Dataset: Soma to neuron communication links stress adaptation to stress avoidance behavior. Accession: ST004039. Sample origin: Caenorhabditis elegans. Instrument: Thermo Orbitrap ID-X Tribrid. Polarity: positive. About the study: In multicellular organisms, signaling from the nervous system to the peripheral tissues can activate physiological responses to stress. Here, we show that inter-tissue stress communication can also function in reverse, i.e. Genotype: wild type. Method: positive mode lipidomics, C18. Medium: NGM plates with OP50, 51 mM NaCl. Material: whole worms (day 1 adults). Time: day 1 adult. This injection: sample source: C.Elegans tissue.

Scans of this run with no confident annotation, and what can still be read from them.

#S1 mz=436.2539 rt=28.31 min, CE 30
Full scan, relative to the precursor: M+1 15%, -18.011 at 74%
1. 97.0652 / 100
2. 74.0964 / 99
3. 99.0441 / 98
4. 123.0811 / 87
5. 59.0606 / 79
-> Tentative composition C20H38NO9+. The call may need more than this one scan.
Fragment ions: 97.0652 C6H9O+; 99.0441 C5H7O2+; 123.0811 C8H11O+

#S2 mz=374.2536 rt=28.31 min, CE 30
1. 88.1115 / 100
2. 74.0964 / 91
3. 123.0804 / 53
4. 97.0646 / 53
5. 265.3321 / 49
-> Tentative composition C19H36NO6+. The spectrum may be mixed.
Fragment ions: 74.0964 C4H12N+; 88.1115 C5H14N+; 97.0646 C6H9O+; 123.0804 C8H11O+

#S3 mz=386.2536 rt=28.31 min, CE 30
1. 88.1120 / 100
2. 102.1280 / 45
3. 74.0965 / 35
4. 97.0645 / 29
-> Tentative composition C20H36NO6+. The spectrum may be mixed.
Fragment ions: 74.0965 C4H12N+; 88.1120 C5H14N+; 97.0645 C6H9O+; 102.1280 C6H16N+

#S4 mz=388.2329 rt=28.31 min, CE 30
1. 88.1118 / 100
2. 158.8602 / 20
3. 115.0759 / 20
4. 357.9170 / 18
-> Tentative composition C19H34NO7+. The spectrum may be mixed.
Fragment ions: 88.1118 C5H14N+; 115.0759 C6H11O2+

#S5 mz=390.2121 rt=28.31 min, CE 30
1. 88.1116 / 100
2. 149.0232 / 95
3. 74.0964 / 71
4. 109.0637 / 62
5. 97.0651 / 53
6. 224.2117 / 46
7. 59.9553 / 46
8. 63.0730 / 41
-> Tentative composition C18H32NO8+. A better scan would help confirm this. The spectrum may be mixed.
Fragment ions: 97.0651 C6H9O+; 109.0637 C7H9O+; 149.0232 C8H5O3+

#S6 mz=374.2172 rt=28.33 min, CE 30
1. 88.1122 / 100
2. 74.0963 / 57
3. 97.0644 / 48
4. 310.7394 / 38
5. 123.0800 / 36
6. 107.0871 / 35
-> Tentative composition C18H32NO7+. A better scan would help confirm this. The spectrum may be mixed.
Fragment ions: 74.0963 C4H12N+; 88.1122 C5H14N+; 97.0644 C6H9O+; 123.0800 C8H11O+

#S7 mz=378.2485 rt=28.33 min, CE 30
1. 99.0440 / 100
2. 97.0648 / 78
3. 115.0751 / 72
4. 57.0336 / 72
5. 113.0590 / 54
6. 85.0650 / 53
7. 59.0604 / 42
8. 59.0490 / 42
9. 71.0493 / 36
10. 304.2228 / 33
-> Tentative composition C18H36NO7+. The spectrum may be mixed.
Fragment ions: 57.0336 C3H5O+; 59.0490 C3H7O+; 71.0493 C4H7O+; 85.0650 C5H9O+; 97.0648 C6H9O+; 99.0440 C5H7O2+; 113.0590 C6H9O2+; 115.0751 C6H11O2+

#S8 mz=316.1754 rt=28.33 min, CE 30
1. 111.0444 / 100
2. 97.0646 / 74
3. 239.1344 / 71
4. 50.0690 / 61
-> Tentative composition C15H26NO6+. A better scan would help confirm this. The spectrum may be mixed.
Fragment ions: 97.0646 C6H9O+; 111.0444 C6H7O2+

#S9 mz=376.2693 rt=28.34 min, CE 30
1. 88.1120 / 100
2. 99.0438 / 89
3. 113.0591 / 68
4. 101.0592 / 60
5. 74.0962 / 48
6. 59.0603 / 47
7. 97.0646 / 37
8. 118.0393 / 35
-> Tentative composition C19H38NO6+. A better scan would help confirm this. The spectrum may be mixed.
Fragment ions: 74.0962 C4H12N+; 88.1120 C5H14N+; 97.0646 C6H9O+; 99.0438 C5H7O2+; 101.0592 C5H9O2+; 113.0591 C6H9O2+

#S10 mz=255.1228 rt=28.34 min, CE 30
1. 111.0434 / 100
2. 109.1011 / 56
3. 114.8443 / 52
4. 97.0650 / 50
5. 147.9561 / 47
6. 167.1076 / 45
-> Tentative composition C13H19O5+. A better scan would help confirm this. The spectrum may be mixed.
Fragment ions: 97.0650 C6H9O+; 109.1011 C8H13+; 111.0434 C6H7O2+

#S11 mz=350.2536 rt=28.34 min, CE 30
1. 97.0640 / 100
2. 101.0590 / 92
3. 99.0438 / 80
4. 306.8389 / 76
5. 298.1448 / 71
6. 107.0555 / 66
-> Tentative composition C17H36NO6+. A better scan would help confirm this. The spectrum may be mixed.
Fragment ions: 97.0640 C6H9O+; 99.0438 C5H7O2+; 101.0590 C5H9O2+

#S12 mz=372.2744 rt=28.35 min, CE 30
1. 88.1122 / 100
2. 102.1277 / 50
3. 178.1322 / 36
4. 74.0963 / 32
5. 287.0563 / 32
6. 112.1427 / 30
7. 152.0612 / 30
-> Tentative composition C20H38NO5+. The spectrum may be mixed.
Fragment ions: 74.0963 C4H12N+; 88.1122 C5H14N+; 102.1277 C6H16N+; 152.0612 C12H8+•

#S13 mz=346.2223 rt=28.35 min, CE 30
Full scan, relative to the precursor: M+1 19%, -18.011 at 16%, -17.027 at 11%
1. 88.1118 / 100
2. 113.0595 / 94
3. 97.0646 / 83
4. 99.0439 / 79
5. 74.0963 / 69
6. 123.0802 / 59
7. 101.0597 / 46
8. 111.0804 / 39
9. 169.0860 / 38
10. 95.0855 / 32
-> Tentative composition C17H32NO6+. A better scan would help confirm this.
Fragment ions: 74.0963 C4H12N+; 88.1118 C5H14N+; 95.0855 C7H11+; 97.0646 C6H9O+; 99.0439 C5H7O2+; 101.0597 C5H9O2+; 111.0804 C7H11O+; 113.0595 C6H9O2+; 123.0802 C8H11O+; 169.0860 C9H13O3+

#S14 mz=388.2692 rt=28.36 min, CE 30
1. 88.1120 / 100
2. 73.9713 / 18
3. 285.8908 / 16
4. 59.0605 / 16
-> Tentative composition C20H38NO6+. A better scan would help confirm this. The spectrum may be mixed.
Fragment ions: 88.1120 C5H14N+

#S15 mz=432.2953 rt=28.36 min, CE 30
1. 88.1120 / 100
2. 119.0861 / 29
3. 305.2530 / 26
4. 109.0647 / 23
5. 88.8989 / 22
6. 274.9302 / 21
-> Tentative composition C22H42NO7+. A better scan would help confirm this. The spectrum may be mixed.
Fragment ions: 88.1120 C5H14N+; 109.0647 C7H9O+; 119.0861 C9H11+

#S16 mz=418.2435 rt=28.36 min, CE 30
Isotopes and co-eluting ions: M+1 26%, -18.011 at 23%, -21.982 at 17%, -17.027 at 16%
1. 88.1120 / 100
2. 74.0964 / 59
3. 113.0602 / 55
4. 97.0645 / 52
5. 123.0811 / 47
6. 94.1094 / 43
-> Tentative composition C20H36NO8+. This ion alone may not settle the call.
Fragment ions: 74.0964 C4H12N+; 88.1120 C5H14N+; 97.0645 C6H9O+; 113.0602 C6H9O2+; 123.0811 C8H11O+

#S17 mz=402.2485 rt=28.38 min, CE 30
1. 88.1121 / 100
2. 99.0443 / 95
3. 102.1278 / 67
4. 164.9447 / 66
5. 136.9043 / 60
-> Tentative composition C20H36NO7+. A better scan would help confirm this. The spectrum may be mixed.
Fragment ions: 88.1121 C5H14N+; 99.0443 C5H7O2+; 102.1278 C6H16N+

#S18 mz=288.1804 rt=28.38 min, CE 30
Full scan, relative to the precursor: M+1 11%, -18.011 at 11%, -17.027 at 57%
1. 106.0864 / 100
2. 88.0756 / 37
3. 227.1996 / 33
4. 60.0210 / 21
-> Composition C14H26NO5+; not identified further. A better scan would help confirm this.
Fragment ions: 88.0756 C4H10NO+; 106.0864 C4H12NO2+

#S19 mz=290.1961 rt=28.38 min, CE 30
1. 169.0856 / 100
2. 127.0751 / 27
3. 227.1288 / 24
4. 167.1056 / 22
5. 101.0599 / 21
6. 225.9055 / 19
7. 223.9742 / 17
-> Tentative composition C14H28NO5+. A better scan would help confirm this. Some main peaks are unassigned, so the spectrum may be mixed. The spectrum may be mixed.

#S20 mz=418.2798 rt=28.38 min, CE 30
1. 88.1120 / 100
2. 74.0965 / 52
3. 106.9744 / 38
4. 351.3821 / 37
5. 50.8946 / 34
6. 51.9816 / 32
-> Tentative composition C21H40NO7+. A better scan would help confirm this. The spectrum may be mixed.
Fragment ions: 74.0965 C4H12N+; 88.1120 C5H14N+

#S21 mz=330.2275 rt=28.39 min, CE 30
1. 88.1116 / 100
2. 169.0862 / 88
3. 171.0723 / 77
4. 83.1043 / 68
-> Tentative composition C17H32NO5+. The spectrum may be mixed.
Fragment ions: 88.1116 C5H14N+; 169.0862 C9H13O3+

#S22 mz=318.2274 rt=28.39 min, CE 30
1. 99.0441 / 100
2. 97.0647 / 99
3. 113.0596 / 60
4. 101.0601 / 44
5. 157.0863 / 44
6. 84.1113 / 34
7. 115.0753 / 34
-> Tentative composition C16H32NO5+. The spectrum may be mixed.
Fragment ions: 97.0647 C6H9O+; 99.0441 C5H7O2+; 101.0601 C5H9O2+; 113.0596 C6H9O2+; 115.0753 C6H11O2+; 157.0863 C8H13O3+

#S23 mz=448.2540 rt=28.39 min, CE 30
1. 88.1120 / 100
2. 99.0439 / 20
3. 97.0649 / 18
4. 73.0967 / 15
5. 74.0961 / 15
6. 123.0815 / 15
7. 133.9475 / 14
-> Small ions: 99.0439 C5H7O2+, 97.0649 C6H9O+, 88.1120 C5H14N+, 74.0961 C4H12N+. No confident formula. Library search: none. The spectrum may be mixed.

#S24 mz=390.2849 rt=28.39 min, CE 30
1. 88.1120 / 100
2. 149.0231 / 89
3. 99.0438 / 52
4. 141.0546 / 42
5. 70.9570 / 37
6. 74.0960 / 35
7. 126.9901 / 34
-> Tentative composition C20H40NO6+. A better scan would help confirm this. The spectrum may be mixed.
Fragment ions: 74.0960 C4H12N+; 88.1120 C5H14N+; 99.0438 C5H7O2+; 141.0546 C7H9O3+; 149.0231 C8H5O3+

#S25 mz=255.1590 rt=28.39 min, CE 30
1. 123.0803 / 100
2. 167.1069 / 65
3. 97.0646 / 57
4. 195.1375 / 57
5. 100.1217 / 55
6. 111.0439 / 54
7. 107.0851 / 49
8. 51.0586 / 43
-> Tentative composition C14H23O4+. The spectrum may be mixed.
Fragment ions: 97.0646 C6H9O+; 107.0851 C8H11+; 111.0439 C6H7O2+; 123.0803 C8H11O+; 167.1069 C10H15O2+; 195.1375 C12H19O2+
Candidates for C14H22O4 [M+H]+, with the chance of each: CC1CC2(C)COCC(C)(CC(C)C(=O)O1)C2=O 16%; CCOC1CC2C(=O)CC(C)(C)CC12OC(C)=O 11%; COC1=C(C)CC(C)(C)C(OC(=O)C(C)C)C1=O 4%; none of these 69%

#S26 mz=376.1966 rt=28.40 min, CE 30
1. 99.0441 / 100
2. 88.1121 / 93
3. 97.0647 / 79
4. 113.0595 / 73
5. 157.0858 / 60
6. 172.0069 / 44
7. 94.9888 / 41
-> Tentative composition C17H30NO8+. The spectrum may be mixed.
Fragment ions: 88.1121 C5H14N+; 97.0647 C6H9O+; 99.0441 C5H7O2+; 113.0595 C6H9O2+; 157.0858 C8H13O3+

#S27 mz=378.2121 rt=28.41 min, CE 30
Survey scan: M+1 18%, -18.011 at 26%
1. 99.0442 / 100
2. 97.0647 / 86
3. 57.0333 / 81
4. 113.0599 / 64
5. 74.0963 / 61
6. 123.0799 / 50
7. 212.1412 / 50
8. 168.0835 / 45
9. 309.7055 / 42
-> Composition C17H32NO8+; not identified further. A better scan would help confirm this.
Fragment ions: 57.0333 C3H5O+; 97.0647 C6H9O+; 99.0442 C5H7O2+; 113.0599 C6H9O2+; 123.0799 C8H11O+

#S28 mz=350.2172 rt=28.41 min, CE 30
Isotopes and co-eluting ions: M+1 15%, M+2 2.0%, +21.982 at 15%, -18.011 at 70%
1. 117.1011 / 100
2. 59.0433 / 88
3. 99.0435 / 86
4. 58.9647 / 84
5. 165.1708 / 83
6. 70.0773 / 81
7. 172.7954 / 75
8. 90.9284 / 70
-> Tentative composition C16H32NO7+. A better scan would help confirm this. Some main peaks are unassigned, so the spectrum may be mixed.

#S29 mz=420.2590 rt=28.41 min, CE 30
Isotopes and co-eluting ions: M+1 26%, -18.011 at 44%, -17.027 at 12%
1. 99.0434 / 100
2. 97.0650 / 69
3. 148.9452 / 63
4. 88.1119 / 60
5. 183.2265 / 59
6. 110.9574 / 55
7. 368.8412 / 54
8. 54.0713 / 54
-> Tentative composition C20H38NO8+. A better scan would help confirm this. Some main peaks are unassigned, so the spectrum may be mixed.

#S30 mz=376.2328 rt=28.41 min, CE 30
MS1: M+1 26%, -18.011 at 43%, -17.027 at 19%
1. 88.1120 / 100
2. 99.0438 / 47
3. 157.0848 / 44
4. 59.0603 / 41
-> Tentative composition C18H34NO7+. A better scan would help confirm this.
Fragment ions: 88.1120 C5H14N+; 99.0438 C5H7O2+; 157.0848 C8H13O3+

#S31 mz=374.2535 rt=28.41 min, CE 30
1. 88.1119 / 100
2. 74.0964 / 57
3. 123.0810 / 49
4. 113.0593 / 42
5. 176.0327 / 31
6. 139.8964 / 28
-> Tentative composition C19H36NO6+. The spectrum may be mixed.
Fragment ions: 74.0964 C4H12N+; 88.1119 C5H14N+; 113.0593 C6H9O2+; 123.0810 C8H11O+

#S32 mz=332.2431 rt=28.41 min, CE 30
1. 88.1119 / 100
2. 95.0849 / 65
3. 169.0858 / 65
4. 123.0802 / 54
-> Tentative composition C17H34NO5+. The spectrum may be mixed.
Fragment ions: 88.1119 C5H14N+; 95.0849 C7H11+; 123.0802 C8H11O+; 169.0858 C9H13O3+

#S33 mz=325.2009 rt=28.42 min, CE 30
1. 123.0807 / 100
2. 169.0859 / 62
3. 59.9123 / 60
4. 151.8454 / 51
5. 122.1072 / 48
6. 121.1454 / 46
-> Composition C18H29O5+; not identified further. A better scan would help confirm this. Some main peaks are unassigned, so the spectrum may be mixed. The spectrum may be mixed.

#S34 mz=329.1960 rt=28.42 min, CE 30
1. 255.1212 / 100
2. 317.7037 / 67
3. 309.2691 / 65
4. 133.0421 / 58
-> Tentative composition C17H29O6+. This ion alone may not settle the call. Some main peaks are unassigned, so the spectrum may be mixed. The spectrum may be mixed.
